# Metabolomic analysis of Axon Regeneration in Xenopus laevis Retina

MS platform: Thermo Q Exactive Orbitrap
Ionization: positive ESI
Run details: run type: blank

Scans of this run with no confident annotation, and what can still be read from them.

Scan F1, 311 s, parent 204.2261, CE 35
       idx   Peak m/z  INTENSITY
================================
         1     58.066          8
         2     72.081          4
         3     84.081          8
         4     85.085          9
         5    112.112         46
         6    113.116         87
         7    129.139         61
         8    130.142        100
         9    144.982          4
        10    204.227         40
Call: Composition C10H27N4+; not identified further. The selected precursor is its M+1 isotope peak.

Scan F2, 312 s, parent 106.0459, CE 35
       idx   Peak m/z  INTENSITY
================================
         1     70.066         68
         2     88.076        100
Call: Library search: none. No formula scored well. The spectrum may be mixed.

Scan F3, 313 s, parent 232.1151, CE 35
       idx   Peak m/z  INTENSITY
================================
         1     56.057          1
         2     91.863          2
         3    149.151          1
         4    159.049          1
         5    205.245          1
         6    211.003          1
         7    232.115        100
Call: Composition C8H19NNaO5+; not identified further. This ion alone may not settle the call.

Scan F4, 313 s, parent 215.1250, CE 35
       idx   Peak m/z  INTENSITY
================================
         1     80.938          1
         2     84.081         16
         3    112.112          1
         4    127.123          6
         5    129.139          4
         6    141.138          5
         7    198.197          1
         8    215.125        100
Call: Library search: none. No formula scored well. Low-mass fragments fit 141.138 C8H17N2+, 112.112 C7H14N+.

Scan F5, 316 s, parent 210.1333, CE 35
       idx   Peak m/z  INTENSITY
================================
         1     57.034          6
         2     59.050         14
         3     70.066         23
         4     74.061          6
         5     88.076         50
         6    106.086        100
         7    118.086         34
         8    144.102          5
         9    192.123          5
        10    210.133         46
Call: Main product ions: 118.086 C5H12NO2+, 106.086 C4H12NO2+, 88.076 C4H10NO+, 74.061 C3H8NO+, 70.066 C4H8N+, 59.050 C3H7O+. Likely bis-tris, OCCN(CCO)C(CO)(CO)CO (C8H19NO5, [M+H]+). Estimated probability 0.86.
Candidates for C8H19NO5 [M+H]+, with the chance of each: bis-tris, OCCN(CCO)C(CO)(CO)CO (0.86) | not listed (0.14)

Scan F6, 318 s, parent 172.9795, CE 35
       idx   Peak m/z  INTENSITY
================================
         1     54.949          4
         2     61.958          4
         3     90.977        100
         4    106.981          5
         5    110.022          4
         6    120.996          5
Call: Reads as inorganic or metal-containing ion. Estimated probability 0.65.

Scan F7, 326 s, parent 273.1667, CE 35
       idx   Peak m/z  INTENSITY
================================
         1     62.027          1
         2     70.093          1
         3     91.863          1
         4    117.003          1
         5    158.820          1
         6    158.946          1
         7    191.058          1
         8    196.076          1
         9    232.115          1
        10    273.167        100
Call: Composition C12H26NaO5+; not identified further. This ion alone may not settle the call.

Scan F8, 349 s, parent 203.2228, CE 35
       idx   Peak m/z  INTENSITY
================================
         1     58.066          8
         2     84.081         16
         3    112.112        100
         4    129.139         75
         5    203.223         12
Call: Fragments: 129.139 C7H17N2+, 84.081 C5H10N+, 58.066 C3H8N+. Composition C10H27N4+; not identified further.

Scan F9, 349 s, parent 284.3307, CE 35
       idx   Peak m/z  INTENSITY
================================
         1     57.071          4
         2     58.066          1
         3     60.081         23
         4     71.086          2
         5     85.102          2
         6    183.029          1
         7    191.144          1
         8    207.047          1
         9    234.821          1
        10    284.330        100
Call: Tentatively cetrimonium, CCCCCCCCCCCCCCCC[N+](C)(C)C or a related isomer (C19H42N, [M]+). A better scan would help confirm this. Estimated probability 0.52.
Candidates for C19H42N [M]+, with the chance of each: cetrimonium, CCCCCCCCCCCCCCCC[N+](C)(C)C (0.52) | not listed (0.48)

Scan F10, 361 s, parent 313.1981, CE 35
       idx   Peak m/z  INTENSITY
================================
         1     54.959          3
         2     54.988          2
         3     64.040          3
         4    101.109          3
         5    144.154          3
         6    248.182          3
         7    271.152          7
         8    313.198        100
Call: Best ion formula, uncertain: C15H30NaO5+. A better scan would help confirm this.

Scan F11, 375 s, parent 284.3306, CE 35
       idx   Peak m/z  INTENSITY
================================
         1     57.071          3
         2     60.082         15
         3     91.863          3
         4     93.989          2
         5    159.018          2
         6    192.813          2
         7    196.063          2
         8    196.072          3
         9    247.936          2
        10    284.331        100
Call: Fragment formulas: 60.082 C3H10N+, 57.071 C4H9+. Tentatively cetrimonium, CCCCCCCCCCCCCCCC[N+](C)(C)C or a related isomer (C19H42N, [M]+).

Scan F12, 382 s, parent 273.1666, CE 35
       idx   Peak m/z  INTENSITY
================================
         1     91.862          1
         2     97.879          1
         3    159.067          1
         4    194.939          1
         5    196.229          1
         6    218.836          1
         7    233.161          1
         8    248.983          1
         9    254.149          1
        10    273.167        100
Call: Best ion formula, uncertain: C12H26NaO5+. This ion alone may not settle the call.

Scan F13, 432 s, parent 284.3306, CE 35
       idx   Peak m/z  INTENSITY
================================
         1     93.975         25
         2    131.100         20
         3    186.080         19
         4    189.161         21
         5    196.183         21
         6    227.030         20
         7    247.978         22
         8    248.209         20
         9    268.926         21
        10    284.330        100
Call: Composition C19H42N+; not identified further. A better scan would help confirm this. Some main peaks are unassigned, so the spectrum may be mixed.

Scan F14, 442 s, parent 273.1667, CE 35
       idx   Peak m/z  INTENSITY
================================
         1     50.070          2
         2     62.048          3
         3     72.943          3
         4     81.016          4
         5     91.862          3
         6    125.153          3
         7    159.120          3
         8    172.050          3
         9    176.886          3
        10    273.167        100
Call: Best ion formula, uncertain: C12H26NaO5+. This ion alone may not settle the call.

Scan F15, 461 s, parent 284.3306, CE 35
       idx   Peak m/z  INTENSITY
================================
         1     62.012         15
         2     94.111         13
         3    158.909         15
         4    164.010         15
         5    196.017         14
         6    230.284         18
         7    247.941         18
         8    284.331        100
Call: Best ion formula, uncertain: C19H42N+.

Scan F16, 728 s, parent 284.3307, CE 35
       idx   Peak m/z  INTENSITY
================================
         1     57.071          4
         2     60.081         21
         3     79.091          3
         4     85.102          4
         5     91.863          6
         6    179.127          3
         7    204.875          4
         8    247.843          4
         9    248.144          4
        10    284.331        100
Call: Fragments: 85.102 C6H13+, 60.081 C3H10N+, 57.071 C4H9+. Tentatively cetrimonium, CCCCCCCCCCCCCCCC[N+](C)(C)C or a related isomer (C19H42N, [M]+).

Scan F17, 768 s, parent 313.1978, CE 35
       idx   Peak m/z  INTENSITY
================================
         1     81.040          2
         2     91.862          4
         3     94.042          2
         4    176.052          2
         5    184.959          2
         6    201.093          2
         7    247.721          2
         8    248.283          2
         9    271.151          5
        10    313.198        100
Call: Composition C15H30NaO5+; not identified further. This ion alone may not settle the call.

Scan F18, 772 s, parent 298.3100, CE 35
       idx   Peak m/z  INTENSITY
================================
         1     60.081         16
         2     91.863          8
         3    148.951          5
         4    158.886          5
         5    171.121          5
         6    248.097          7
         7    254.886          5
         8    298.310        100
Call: Best ion formula, uncertain: C19H40NO+.

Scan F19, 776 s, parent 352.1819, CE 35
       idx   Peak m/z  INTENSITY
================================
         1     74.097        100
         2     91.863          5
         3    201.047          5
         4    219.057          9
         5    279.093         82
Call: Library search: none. Tentative formulas, best first: C23H27ClN+, score 0.12. Low-mass fragments fit 74.097 C4H12N+.

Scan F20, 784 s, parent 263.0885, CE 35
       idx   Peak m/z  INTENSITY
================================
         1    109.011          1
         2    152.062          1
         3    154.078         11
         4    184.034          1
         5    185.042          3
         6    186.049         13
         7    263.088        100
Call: Fragment formulas: 185.042 C12H9S+, 109.011 C6H5S+. Best ion formula, uncertain: C18H15S+. Estimated probability 0.86.

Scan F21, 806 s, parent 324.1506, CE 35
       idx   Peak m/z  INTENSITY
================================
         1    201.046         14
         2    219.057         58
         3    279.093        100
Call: Peaks explained: 279.093 C18H16OP+, 201.046 C12H10OP+. Best ion formula, uncertain: C20H23NOP+. Estimated probability 0.59.

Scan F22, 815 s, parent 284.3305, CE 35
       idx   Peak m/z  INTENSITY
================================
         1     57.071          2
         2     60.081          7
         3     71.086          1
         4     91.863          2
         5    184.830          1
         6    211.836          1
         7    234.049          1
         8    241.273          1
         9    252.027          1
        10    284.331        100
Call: Tentatively cetrimonium, CCCCCCCCCCCCCCCC[N+](C)(C)C or a related isomer (C19H42N, [M]+).

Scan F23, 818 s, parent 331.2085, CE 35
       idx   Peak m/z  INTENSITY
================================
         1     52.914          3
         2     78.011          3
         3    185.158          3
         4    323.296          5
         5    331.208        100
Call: Composition C15H32NaO6+; not identified further. This ion alone may not settle the call.

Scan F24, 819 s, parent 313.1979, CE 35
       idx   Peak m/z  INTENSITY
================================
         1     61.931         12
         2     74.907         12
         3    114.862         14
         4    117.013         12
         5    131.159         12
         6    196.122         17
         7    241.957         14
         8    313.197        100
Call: Composition C15H30NaO5+; not identified further. This ion alone may not settle the call.

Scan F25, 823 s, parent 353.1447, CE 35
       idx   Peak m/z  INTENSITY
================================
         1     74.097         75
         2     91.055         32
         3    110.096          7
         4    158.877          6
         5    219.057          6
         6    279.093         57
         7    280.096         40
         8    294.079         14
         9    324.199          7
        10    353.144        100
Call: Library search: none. No formula scored well. Low-mass fragments fit 110.096 C7H12N+, 91.055 C7H7+, 74.097 C4H12N+. Possible markers: 91.055 (benzyl or tropylium).

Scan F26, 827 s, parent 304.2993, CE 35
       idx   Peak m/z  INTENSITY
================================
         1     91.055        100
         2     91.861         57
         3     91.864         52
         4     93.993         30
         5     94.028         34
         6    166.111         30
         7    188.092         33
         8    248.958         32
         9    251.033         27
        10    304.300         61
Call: Composition C21H38N+; not identified further. A better scan would help confirm this. Some main peaks are unassigned, so the spectrum may be mixed.

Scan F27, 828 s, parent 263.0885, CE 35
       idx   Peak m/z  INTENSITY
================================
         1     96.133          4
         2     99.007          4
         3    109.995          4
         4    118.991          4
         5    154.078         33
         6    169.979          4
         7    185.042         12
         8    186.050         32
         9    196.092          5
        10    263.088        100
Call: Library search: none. Tentative formulas, best first: C18H15S+, score 0.54. Losses from the precursor: C6H6 to 185.042.

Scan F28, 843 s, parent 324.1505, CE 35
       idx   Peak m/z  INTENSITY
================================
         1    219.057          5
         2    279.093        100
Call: Best ion formula, uncertain: C20H23NOP+. Estimated probability 0.59.

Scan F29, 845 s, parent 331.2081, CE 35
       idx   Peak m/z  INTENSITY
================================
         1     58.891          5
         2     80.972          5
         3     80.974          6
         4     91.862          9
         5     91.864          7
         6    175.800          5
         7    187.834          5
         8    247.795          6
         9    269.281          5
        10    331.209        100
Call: Best ion formula, uncertain: C15H32NaO6+. This ion alone may not settle the call.

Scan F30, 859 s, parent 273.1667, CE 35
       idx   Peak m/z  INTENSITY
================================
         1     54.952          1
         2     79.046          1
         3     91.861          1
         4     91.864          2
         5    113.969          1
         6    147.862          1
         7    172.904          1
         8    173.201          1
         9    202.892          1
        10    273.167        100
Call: Best ion formula, uncertain: C12H26NaO5+. This ion alone may not settle the call.
